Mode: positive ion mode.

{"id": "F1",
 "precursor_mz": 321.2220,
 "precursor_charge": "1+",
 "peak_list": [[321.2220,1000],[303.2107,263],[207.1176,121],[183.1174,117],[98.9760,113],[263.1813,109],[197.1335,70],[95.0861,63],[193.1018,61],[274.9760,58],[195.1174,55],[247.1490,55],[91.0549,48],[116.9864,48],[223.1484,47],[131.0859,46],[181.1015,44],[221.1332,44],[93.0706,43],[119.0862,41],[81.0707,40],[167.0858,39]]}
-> Ion formula probably C23H29O+. Elutes at 13.1 min.
Annotated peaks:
  321.2220 = C23H29O+ (precursor)
  263.1813 = C20H23+ loss of C3H6O
  247.1490 = C19H19+ loss of C4H10O
  223.1484 = C17H19+ loss of C6H10O
  221.1332 = C17H17+ loss of C6H12O
  207.1176 = C16H15+ loss of C7H14O
  197.1335 = C15H17+ loss of C8H12O
  195.1174 = C15H15+ loss of C8H14O
  193.1018 = C15H13+ loss of C8H16O
  183.1174 = C14H15+ loss of C9H14O
  181.1015 = C14H13+ loss of C9H16O
  167.0858 = C13H11+ loss of C10H18O
  131.0859 = C10H11+ loss of C13H18O
  119.0862 = C9H11+
  95.0861 = C7H11+
  93.0706 = C7H9+
  91.0549 = C7H7+
  81.0707 = C6H9+

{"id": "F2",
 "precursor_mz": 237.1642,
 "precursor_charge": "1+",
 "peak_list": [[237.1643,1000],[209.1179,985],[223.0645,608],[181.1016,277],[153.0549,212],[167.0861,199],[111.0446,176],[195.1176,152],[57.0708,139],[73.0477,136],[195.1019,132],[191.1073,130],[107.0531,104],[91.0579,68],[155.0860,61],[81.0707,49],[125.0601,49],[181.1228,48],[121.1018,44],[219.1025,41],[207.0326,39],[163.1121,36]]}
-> The ion is C18H21+. This scan alone may not settle the call. Elutes at 13.1 min.

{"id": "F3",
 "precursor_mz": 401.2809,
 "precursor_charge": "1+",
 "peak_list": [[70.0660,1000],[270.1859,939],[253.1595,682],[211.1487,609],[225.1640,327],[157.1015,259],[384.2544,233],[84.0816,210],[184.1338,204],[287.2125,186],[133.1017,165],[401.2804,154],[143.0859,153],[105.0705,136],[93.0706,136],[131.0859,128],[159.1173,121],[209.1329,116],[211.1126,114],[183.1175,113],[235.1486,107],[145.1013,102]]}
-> Ion formula probably C24H37N2O3+. Elutes at 13.1 min.
Annotated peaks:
  401.2804 = C24H37N2O3+ (precursor)
  384.2544 = C24H34NO3+ loss of NH3
  287.2125 = C18H27N2O+ loss of C6H10O2
  270.1859 = C18H24NO+ loss of C6H13NO2
  253.1595 = C18H21O+ loss of C6H16N2O2
  225.1640 = C17H21+ loss of C7H16N2O3
  211.1487 = C16H19+ loss of C8H18N2O3
  211.1126 = C15H15O+ loss of C9H22N2O2
  209.1329 = C16H17+ loss of C8H20N2O3
  184.1338 = C10H18NO2+
  183.1175 = C14H15+
  159.1173 = C12H15+
  157.1015 = C12H13+
  145.1013 = C11H13+
  143.0859 = C11H11+
  133.1017 = C10H13+
  131.0859 = C10H11+
  105.0705 = C8H9+
  93.0706 = C7H9+
  84.0816 = C5H10N+
  70.0660 = C4H8N+

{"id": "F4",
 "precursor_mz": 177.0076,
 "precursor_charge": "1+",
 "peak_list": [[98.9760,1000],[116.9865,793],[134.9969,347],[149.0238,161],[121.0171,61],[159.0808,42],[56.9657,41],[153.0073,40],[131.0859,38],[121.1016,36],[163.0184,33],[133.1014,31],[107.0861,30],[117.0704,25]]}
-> Likely calcium adduct ion: CaC4H9O5+. Elutes at 13.1 min.

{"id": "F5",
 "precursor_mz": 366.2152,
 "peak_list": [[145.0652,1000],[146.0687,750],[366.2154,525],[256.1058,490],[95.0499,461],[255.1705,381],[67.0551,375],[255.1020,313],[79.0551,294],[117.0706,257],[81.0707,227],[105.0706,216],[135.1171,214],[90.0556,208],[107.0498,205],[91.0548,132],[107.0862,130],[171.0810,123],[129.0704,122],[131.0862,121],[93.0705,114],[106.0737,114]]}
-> Low-mass fragments fit 135.1171 C10H15+, 131.0862 C10H11+, 129.0704 C10H9+, 117.0706 C9H9+, 107.0862 C8H11+, 107.0498 C7H7O+, 105.0706 C8H9+, 95.0499 C6H7O+, 93.0705 C7H9+, 91.0548 C7H7+, 90.0556 C3H8NO2+. Elutes at 13.2 min.

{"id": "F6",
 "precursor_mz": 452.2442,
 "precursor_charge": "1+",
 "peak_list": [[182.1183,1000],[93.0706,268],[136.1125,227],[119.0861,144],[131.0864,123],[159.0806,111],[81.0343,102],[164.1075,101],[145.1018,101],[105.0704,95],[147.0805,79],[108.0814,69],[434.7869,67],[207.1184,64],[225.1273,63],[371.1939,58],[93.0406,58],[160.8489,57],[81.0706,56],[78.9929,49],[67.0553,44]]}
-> Ion formula probably C27H34NO5+. Elutes at 13.2 min.
Annotated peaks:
  225.1273 = C16H17O+
  207.1184 = C16H15+
  182.1183 = C10H16NO2+
  164.1075 = C10H14NO+
  159.0806 = C11H11O+
  147.0805 = C10H11O+
  145.1018 = C11H13+
  136.1125 = C9H14N+
  131.0864 = C10H11+
  119.0861 = C9H11+
  108.0814 = C7H10N+
  105.0704 = C8H9+
  93.0706 = C7H9+
  81.0706 = C6H9+
  81.0343 = C5H5O+
  67.0553 = C5H7+

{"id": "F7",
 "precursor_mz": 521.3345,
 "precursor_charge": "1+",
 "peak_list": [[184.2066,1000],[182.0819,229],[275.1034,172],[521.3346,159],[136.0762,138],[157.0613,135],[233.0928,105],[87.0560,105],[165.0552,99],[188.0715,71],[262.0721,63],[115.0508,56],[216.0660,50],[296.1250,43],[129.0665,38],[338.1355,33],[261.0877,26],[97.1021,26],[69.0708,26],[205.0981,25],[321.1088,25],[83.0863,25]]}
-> Tentative formulas, best first: C27H45N4O6+ (score 0.76, explains 95%). The first would be C27H44N4O6 as [M+H]+. If C27H45N4O6+: peaks explained: 296.1250 C13H18N3O5+, 275.1034 C14H15N2O4+, 262.0721 C13H12NO5+, 233.0928 C12H13N2O3+, 216.0660 C12H10NO3+, 188.0715 C11H10NO2+, 184.2066 C12H26N+, 182.0819 C9H12NO3+, 165.0552 C9H9O3+, 157.0613 C6H9N2O3+, 136.0762 C8H10NO+, 115.0508 C4H7N2O2+, 87.0560 C3H7N2O+. Elutes at 13.2 min.

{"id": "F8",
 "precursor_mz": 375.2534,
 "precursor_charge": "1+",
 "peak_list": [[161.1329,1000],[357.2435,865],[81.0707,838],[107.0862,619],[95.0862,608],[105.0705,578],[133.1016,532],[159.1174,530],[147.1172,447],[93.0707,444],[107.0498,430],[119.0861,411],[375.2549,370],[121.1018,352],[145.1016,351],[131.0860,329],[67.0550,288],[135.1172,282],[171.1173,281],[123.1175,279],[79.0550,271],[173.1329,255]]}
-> [M+H]+ of C23H34O4; a weak lead is Digitoxigenin, CC12CCC(O)CC1CCC1C2CCC2(C)C(C3=CC(=O)OC3)CCC12O or something close to it. Likely class: Steroids and steroid derivatives. Elutes at 13.2 min.
Structure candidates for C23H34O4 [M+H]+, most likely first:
  Digitoxigenin, CC12CCC(O)CC1CCC1C2CCC2(C)C(C3=CC(=O)OC3)CCC12O 17%
  CC12CCC(O)CC1CCC1C2CCC2(C)C1CCC2(O)C1=CC(=O)OC1 4%
  not listed 79%
Annotated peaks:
  375.2549 = C23H35O4+ (precursor)
  357.2435 = C23H33O3+ loss of H2O
  173.1329 = C13H17+
  171.1173 = C13H15+
  161.1329 = C12H17+
  159.1174 = C12H15+
  147.1172 = C11H15+
  145.1016 = C11H13+
  135.1172 = C10H15+
  133.1016 = C10H13+
  131.0860 = C10H11+
  123.1175 = C9H15+
  121.1018 = C9H13+
  119.0861 = C9H11+
  107.0862 = C8H11+
  107.0498 = C7H7O+
  105.0705 = C8H9+
  95.0862 = C7H11+
  93.0707 = C7H9+
  81.0707 = C6H9+
  79.0550 = C6H7+
  67.0550 = C5H7+

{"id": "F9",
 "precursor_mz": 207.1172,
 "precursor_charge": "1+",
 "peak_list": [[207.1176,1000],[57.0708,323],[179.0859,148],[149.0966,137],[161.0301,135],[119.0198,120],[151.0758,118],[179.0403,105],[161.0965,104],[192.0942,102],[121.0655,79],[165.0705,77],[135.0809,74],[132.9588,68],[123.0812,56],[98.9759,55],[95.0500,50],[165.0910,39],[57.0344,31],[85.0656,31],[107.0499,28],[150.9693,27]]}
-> The ion is C16H15+. May be an in-source fragment. Elutes at 13.2 min.

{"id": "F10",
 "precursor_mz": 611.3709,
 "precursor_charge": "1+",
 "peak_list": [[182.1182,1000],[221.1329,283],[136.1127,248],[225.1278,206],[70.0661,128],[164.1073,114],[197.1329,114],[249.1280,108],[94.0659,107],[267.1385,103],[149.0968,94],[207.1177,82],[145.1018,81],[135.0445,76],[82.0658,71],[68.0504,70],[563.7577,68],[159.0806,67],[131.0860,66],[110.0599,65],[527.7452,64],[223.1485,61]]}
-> Low-mass fragments fit 164.1073 C10H14NO+, 159.0806 C11H11O+, 149.0968 C10H13O+, 145.1018 C11H13+, 136.1127 C9H14N+, 131.0860 C10H11+, 94.0659 C6H8N+, 82.0658 C5H8N+. Tentative formulas, best first: C35H51N2O7+ (score 0.47, explains 84%). Elutes at 13.2 min.

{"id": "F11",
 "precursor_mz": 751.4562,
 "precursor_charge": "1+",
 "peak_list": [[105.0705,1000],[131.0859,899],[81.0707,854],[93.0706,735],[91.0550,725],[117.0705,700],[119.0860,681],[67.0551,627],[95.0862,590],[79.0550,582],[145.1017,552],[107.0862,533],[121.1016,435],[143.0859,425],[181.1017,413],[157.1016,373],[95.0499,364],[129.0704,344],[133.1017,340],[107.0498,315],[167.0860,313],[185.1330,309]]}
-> Low-mass fragments fit 157.1016 C12H13+, 145.1017 C11H13+, 143.0859 C11H11+, 133.1017 C10H13+, 131.0859 C10H11+, 129.0704 C10H9+, 121.1016 C9H13+, 119.0860 C9H11+, 117.0705 C9H9+, 107.0862 C8H11+, 107.0498 C7H7O+, 105.0705 C8H9+, 95.0862 C7H11+, 95.0499 C6H7O+, 93.0706 C7H9+, 91.0550 C7H7+, 79.0550 C6H7+. Possible markers: 91.0550 (benzyl or tropylium). Elutes at 13.2 min.

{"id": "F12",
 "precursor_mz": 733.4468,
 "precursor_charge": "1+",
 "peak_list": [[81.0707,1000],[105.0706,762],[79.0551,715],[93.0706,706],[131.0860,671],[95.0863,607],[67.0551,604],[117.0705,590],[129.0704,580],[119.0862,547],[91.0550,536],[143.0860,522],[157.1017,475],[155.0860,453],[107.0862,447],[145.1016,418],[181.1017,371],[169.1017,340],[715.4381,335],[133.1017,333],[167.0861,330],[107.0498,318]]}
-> Losses from the precursor: H2O to 715.4381. Low-mass fragments fit 169.1017 C13H13+, 157.1017 C12H13+, 155.0860 C12H11+, 145.1016 C11H13+, 143.0860 C11H11+, 133.1017 C10H13+, 131.0860 C10H11+, 129.0704 C10H9+, 119.0862 C9H11+, 117.0705 C9H9+, 107.0862 C8H11+, 107.0498 C7H7O+, 105.0706 C8H9+, 95.0863 C7H11+, 93.0706 C7H9+, 91.0550 C7H7+. Possible markers: 91.0550 (benzyl or tropylium). Elutes at 13.3 min.

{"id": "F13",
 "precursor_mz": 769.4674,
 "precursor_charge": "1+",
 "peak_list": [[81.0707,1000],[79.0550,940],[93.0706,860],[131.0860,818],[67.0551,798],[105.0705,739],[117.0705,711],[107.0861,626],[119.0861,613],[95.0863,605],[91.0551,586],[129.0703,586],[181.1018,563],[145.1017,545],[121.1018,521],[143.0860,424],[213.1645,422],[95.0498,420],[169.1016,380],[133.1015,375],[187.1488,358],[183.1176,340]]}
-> Low-mass fragments fit 169.1016 C13H13+, 145.1017 C11H13+, 143.0860 C11H11+, 133.1015 C10H13+, 131.0860 C10H11+, 129.0703 C10H9+, 121.1018 C9H13+, 119.0861 C9H11+, 117.0705 C9H9+, 107.0861 C8H11+, 105.0705 C8H9+, 95.0863 C7H11+, 95.0498 C6H7O+, 93.0706 C7H9+, 91.0551 C7H7+, 81.0707 C6H9+, 79.0550 C6H7+. Possible markers: 91.0551 (benzyl or tropylium). Elutes at 13.3 min.

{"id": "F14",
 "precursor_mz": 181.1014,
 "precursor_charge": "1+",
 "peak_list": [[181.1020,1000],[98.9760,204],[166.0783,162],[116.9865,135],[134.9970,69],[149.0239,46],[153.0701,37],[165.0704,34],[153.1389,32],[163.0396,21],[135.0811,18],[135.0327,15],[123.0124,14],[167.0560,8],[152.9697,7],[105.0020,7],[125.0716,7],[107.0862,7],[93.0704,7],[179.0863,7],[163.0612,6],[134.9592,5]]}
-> Ion formula probably C14H13+. May be an in-source fragment. Elutes at 13.3 min.

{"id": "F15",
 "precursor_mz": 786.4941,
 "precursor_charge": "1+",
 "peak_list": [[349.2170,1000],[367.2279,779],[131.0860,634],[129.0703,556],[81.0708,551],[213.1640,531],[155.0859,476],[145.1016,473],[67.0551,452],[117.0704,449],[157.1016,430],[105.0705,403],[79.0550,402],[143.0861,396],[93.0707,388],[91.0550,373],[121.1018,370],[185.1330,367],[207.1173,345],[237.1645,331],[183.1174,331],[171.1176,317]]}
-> Low-mass fragments fit 171.1176 C13H15+, 157.1016 C12H13+, 155.0859 C12H11+, 145.1016 C11H13+, 143.0861 C11H11+, 131.0860 C10H11+, 129.0703 C10H9+, 121.1018 C9H13+, 117.0704 C9H9+, 105.0705 C8H9+, 93.0707 C7H9+, 91.0550 C7H7+, 79.0550 C6H7+. Possible markers: 91.0550 (benzyl or tropylium). Elutes at 13.3 min.

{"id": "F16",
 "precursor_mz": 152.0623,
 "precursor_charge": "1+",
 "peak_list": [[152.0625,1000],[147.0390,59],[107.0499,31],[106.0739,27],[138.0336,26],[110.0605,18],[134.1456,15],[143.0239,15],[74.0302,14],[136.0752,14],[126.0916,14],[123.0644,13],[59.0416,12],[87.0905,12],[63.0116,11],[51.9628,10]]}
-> No annotation. Elutes at 13.3 min.

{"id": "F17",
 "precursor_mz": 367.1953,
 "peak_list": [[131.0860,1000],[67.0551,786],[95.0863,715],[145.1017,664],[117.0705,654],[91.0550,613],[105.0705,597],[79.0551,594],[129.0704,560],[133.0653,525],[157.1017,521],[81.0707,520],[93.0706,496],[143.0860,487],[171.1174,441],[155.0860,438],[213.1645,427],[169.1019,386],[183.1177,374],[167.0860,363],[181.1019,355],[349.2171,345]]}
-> Low-mass fragments fit 171.1174 C13H15+, 169.1019 C13H13+, 157.1017 C12H13+, 155.0860 C12H11+, 145.1017 C11H13+, 143.0860 C11H11+, 131.0860 C10H11+, 129.0704 C10H9+, 117.0705 C9H9+, 105.0705 C8H9+, 95.0863 C7H11+, 93.0706 C7H9+, 91.0550 C7H7+, 81.0707 C6H9+. Possible markers: 91.0550 (benzyl or tropylium). Elutes at 13.4 min.

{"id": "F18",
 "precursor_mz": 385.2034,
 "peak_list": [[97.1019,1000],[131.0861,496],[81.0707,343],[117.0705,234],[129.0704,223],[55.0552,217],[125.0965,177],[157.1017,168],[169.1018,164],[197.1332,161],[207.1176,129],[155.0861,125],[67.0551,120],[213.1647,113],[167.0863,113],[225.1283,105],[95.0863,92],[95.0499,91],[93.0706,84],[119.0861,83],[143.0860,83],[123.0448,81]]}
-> Low-mass fragments fit 169.1018 C13H13+, 157.1017 C12H13+, 155.0861 C12H11+, 143.0860 C11H11+, 131.0861 C10H11+, 129.0704 C10H9+, 125.0965 C8H13O+, 123.0448 C7H7O2+, 119.0861 C9H11+, 117.0705 C9H9+, 97.1019 C7H13+, 95.0863 C7H11+, 95.0499 C6H7O+, 93.0706 C7H9+. Elutes at 13.4 min.

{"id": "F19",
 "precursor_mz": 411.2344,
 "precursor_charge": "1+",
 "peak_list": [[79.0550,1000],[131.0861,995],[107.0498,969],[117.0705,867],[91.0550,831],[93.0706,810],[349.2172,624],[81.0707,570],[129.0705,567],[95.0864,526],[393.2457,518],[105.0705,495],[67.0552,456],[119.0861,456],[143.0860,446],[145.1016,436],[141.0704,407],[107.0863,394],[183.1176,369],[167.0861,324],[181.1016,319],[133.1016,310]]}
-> Tentative formulas, best first: C17H35N2O9+ (score 0.59, explains 86%). If C17H35N2O9+: fragment formulas: 183.1176 C14H15+, 181.1016 C14H13+, 167.0861 C13H11+, 145.1016 C11H13+, 143.0860 C11H11+, 141.0704 C11H9+, 133.1016 C10H13+, 131.0861 C10H11+, 129.0705 C10H9+, 119.0861 C9H11+, 117.0705 C9H9+, 107.0863 C8H11+, 107.0498 C7H7O+, 105.0705 C8H9+, 95.0864 C7H11+, 93.0706 C7H9+, 91.0550 C7H7+, 81.0707 C6H9+, 79.0550 C6H7+, 67.0552 C5H7+. Elutes at 13.4 min.

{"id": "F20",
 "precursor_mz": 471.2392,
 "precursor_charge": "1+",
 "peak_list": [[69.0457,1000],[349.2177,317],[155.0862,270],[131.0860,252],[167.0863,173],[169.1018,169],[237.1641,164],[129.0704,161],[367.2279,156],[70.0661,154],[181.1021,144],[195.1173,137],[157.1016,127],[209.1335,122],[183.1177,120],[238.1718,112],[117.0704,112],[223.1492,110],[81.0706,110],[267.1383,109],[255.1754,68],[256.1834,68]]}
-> Low-mass fragments fit 169.1018 C13H13+, 157.1016 C12H13+, 155.0862 C12H11+, 131.0860 C10H11+, 129.0704 C10H9+, 117.0704 C9H9+, 81.0706 C6H9+. Elutes at 13.4 min.

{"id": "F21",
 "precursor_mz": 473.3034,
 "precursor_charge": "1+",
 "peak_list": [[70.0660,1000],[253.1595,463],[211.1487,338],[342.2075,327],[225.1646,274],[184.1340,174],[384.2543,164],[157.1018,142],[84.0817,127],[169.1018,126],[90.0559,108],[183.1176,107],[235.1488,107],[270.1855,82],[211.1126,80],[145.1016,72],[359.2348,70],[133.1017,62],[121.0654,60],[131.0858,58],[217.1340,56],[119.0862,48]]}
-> Low-mass fragments fit 169.1018 C13H13+, 157.1018 C12H13+, 145.1016 C11H13+, 133.1017 C10H13+, 131.0858 C10H11+, 121.0654 C8H9O+. Elutes at 13.5 min.

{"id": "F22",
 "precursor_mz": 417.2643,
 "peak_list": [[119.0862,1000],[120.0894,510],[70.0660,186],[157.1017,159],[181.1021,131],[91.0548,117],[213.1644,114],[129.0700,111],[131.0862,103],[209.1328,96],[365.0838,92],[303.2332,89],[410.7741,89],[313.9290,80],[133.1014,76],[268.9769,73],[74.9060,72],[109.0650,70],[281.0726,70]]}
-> Low-mass fragments fit 157.1017 C12H13+, 133.1014 C10H13+, 131.0862 C10H11+, 129.0700 C10H9+, 119.0862 C9H11+, 109.0650 C7H9O+, 91.0548 C7H7+. Elutes at 13.5 min.

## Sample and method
Source: Bacillus amyloliquefaciens
Mass spectrometer: Q Exactive
Preparation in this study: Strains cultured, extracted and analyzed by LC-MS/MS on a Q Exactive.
Strain: GZYCT-4
Dataset: Tiny Earth JGI strains Batch 1
MassIVE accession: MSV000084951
